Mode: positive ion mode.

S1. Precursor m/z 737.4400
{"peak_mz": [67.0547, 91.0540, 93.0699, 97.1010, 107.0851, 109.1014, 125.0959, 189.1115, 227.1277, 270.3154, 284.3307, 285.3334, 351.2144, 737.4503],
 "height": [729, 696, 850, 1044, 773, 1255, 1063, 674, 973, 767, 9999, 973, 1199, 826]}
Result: Low-mass fragments fit 109.1014 C8H13+, 107.0851 C8H11+, 97.1010 C7H13+, 93.0699 C7H9+, 91.0540 C7H7+, 67.0547 C5H7+. Formula candidates: C39H65N2O9S+, score 0.17. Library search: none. Retention time: 4.2 min.

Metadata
Source given for the study: environmental samples
Mass spectrometer: Q Exactive
Preparation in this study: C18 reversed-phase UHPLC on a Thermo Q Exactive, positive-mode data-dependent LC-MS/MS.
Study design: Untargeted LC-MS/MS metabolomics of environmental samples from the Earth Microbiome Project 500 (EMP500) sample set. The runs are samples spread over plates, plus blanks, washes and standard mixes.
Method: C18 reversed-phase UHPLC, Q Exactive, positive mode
Project: EMP 500 Metabolomics
